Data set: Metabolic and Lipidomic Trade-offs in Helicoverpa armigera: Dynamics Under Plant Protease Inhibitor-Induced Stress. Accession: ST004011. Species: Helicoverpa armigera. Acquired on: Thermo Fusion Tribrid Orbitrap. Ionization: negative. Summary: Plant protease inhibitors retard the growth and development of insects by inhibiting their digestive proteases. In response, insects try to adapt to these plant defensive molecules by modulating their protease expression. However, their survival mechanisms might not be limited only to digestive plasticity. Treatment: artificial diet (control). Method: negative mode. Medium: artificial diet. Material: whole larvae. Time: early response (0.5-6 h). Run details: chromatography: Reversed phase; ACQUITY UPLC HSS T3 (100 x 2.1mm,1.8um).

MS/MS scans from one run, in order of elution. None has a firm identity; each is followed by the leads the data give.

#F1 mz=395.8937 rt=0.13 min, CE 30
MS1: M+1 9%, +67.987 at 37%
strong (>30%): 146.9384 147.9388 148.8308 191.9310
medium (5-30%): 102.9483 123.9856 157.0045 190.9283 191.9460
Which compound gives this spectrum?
Reads as inorganic or metal-containing ion. Confidence 0.65.

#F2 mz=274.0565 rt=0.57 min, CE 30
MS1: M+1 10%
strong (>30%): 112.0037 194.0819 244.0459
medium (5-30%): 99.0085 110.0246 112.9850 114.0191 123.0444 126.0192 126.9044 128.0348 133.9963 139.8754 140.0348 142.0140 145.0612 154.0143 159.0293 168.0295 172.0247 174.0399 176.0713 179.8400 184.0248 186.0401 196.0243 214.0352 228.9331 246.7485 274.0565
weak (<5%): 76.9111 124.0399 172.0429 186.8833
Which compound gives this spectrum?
The ion is C10H12NO8-. Confidence 0.97.
Assigned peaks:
- 99.0085 = C4H3O3-
- 110.0246 = C5H4NO2-
- 112.0037 = C4H2NO3-
- 114.0191 = C4H4NO3-
- 123.0444 = C7H7O2-
- 124.0399 = C6H6NO2-
- 126.0192 = C5H4NO3-
- 128.0348 = C5H6NO3-
- 140.0348 = C6H6NO3-
- 142.0140 = C5H4NO4-
- 154.0143 = C6H4NO4-
- 159.0293 = C6H7O5-
- 168.0295 = C7H6NO4-
- 172.0247 = C6H6NO5-
- 174.0399 = C6H8NO5-
- 184.0248 = C7H6NO5- (loss of C3H6O3)
- 186.0401 = C7H8NO5- (loss of C3H4O3)
- 196.0243 = C8H6NO5- (loss of C2H6O3)
- 214.0352 = C8H8NO6- (loss of C2H4O2)
- 244.0459 = C9H10NO7- (loss of CH2O)
- 274.0565 = C10H12NO8- (precursor)

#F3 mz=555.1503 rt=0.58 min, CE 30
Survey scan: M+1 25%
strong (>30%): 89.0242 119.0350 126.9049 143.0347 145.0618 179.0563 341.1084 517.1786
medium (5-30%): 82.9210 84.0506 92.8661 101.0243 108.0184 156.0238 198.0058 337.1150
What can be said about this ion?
Likely formula C19H34O16 ([M+Cl]-, ion C19H34ClO16-). What was isolated is the M+2 isotope of that ion. Confidence 0.83.

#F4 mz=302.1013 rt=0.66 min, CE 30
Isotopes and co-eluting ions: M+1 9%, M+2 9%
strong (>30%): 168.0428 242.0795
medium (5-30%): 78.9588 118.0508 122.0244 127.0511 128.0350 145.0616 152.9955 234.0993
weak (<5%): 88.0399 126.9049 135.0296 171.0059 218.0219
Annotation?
Tentatively Glycero-3-phosphocholine, C[N+](C)(C)CCOP(=O)([O-])OCC(O)CO or a related isomer (C8H20NO6P, [M+HCOO]-). Class: Glycerophospholipids. Confidence 0.66.
Assigned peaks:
- 78.9588 = O3P-
- 118.0508 = C4H8NO3-
- 122.0244 = C6H4NO2-
- 128.0350 = C5H6NO3-
- 152.9955 = C3H6O5P-
- 168.0428 = C4H11NO4P-
- 171.0059 = C3H8O6P-
- 242.0795 = C7H17NO6P- (loss of C2H4O2)
Ranked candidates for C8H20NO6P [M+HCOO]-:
- Glycero-3-phosphocholine, C[N+](C)(C)CCOP(=O)([O-])OCC(O)CO (33%)
- beta-glycerylphosphocholine, C[N+](C)(C)CCOP(=O)([O-])OC(CO)CO (5%)
- none of these (62%)

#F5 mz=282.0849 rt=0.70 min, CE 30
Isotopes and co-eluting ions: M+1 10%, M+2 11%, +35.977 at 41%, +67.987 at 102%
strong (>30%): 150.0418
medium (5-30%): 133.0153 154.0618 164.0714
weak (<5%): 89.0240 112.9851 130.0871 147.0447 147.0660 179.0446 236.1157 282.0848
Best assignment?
Likely Guanosine, Nc1nc2c(ncn2C2OC(CO)C(O)C2O)c(=O)[nH]1 or a close isomer (C10H13N5O5, [M-H]-). Confidence 0.76.
Assigned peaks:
- 150.0418 = C5H4N5O-
- 154.0618 = C6H8N3O2-
- 282.0848 = C10H12N5O5- (precursor)
Ranked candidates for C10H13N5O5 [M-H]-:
- Guanosine, Nc1nc2c(ncn2C2OC(CO)C(O)C2O)c(=O)[nH]1 (31%)
- Nc1nc2c(ncn2C2(O)COC(CO)C2O)c(=O)[nH]1 (5%)
- none of these (64%)

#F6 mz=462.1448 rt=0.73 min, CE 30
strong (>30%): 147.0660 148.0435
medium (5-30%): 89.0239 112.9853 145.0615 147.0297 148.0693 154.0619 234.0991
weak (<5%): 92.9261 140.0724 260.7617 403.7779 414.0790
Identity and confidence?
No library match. No confident formula. The spectrum may be mixed.

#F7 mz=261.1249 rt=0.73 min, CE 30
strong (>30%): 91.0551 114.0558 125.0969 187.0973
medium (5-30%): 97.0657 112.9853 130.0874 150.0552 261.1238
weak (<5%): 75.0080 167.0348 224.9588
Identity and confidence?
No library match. Tentative formulas, best first: C12H22O4P-, score 0.13. The spectrum may be mixed.

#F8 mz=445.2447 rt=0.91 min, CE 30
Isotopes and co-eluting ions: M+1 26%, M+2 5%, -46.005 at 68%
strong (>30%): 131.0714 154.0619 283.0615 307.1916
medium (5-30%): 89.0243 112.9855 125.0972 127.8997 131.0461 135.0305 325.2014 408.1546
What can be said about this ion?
Best ion formula, uncertain: C20H36F3O7-. Another ion of the same compound would help confirm this. Confidence 0.81.
Assigned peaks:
- 89.0243 = C3H5O3-
- 112.9855 = C2F3O2-
- 125.0972 = C8H13O-
- 131.0714 = C6H11O3-
- 135.0305 = C4H7O5-

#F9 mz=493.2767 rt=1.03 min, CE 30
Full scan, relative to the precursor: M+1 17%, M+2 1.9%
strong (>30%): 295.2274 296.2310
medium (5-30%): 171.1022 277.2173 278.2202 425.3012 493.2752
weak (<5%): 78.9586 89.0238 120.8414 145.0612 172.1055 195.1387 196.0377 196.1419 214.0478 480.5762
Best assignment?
The ion is C23H43NO8P-. What was isolated is the M+1 isotope of that ion.

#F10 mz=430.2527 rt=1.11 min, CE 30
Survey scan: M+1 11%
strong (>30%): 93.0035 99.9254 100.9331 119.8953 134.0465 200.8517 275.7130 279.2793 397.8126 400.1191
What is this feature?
Best ion formula, uncertain: C22H37O8-. What was isolated is the M+1 isotope of that ion.

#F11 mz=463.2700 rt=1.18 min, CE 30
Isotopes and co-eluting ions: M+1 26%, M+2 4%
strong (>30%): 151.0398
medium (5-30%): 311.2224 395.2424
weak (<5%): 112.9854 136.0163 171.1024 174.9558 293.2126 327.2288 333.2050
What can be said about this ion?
Likely formula C26H40O7 ([M-H]-, ion C26H39O7-). Confidence 0.85.
Assigned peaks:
- 151.0398 = C8H7O3-
- 171.1024 = C9H15O3-
- 293.2126 = C18H29O3-
- 311.2224 = C18H31O4-
- 395.2424 = C22H35O6- (loss of C4H4O)

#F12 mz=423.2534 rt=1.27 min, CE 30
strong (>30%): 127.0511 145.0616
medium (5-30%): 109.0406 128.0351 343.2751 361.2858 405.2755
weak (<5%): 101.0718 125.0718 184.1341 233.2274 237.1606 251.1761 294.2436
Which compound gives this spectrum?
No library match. No confident formula. The spectrum may be mixed.

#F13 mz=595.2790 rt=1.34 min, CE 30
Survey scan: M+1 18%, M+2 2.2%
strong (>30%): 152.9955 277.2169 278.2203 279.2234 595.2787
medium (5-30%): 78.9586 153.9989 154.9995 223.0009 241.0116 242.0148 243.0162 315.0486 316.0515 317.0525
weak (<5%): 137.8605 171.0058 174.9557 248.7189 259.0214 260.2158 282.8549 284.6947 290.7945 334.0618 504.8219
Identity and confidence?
A weak lead: LPI 18:3, C27H47O12P, [M-H]-. What was isolated is the M+2 isotope of that ion. Confidence 0.67.

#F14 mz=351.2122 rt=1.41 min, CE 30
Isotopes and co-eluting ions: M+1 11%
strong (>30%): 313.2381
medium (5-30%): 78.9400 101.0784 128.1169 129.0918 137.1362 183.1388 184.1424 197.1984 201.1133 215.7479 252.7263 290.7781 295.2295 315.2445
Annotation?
Best ion formula, uncertain: C18H34ClO4-. What was isolated is the M+2 isotope of that ion. Confidence 0.63.

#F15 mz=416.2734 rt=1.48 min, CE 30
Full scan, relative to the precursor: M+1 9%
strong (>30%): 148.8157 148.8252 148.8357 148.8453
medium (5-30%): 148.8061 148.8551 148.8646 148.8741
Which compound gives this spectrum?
Best ion formula, uncertain: C22H39O7-. What was isolated is the M+1 isotope of that ion.

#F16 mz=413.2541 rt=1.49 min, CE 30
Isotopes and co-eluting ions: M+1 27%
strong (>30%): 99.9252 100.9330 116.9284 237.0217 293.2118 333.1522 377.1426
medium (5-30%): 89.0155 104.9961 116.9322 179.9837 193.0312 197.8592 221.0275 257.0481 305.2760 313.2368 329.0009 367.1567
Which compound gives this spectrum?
Best ion formula, uncertain: C22H37O7-. A better scan would help confirm this. Some main peaks are unassigned, so the spectrum may be mixed.
